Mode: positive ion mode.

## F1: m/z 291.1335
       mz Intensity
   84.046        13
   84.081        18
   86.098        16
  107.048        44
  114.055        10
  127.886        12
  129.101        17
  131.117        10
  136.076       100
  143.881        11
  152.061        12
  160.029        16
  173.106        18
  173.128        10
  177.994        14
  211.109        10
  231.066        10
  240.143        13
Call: Best ion formula, uncertain: C15H19N2O4+. Confidence 0.56. RT 1.5 min.
Assigned peaks: 84.081 C5H10N+ | 107.048 C7H7O+ (loss of C8H12N2O3) | 114.055 C5H8NO2+ (loss of C10H11NO2) | 129.101 C6H13N2O+ (loss of C9H6O3) | 136.076 C8H10NO+ (loss of C7H9NO3) | 152.061 C12H8+• | 231.066 C13H11O4+ (loss of C2H8N2)

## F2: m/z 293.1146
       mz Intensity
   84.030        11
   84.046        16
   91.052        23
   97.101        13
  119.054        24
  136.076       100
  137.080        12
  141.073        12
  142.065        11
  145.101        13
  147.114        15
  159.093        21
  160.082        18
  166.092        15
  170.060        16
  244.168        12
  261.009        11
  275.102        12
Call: Best ion formula, uncertain: C14H17N2O5+. A better scan would help confirm this. RT 1.5 min.

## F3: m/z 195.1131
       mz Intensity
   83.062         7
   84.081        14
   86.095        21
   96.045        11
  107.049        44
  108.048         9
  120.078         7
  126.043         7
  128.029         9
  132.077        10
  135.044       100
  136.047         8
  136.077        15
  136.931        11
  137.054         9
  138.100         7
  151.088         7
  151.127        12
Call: C10H15N2O2+; most likely C10H14N2O2 as [M+H]+. No structure assigned. Confidence 0.80. RT 1.5 min.
Assigned peaks: 84.081 C5H10N+ (loss of C5H5NO2) | 86.095 C5H12N+ (loss of C5H3NO2) | 96.045 C5H6NO+ (loss of C5H9NO) | 107.049 C7H7O+ (loss of C3H8N2O) | 135.044 C8H7O2+ (loss of C2H8N2) | 151.088 C8H11N2O+ (loss of C2H4O)

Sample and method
Species: Sutterella wadsworthensis
Mass spectrometer: maXis
This injection: medium: fecal culture medium with bile salts; method: polar C18 reverse phase, positive ESI, maXis Q-ToF; extract: methanol; material: bacterial culture; strain: Sutterella wadsworthensis HGA0223; time: 72 h anaerobic incubation
Project: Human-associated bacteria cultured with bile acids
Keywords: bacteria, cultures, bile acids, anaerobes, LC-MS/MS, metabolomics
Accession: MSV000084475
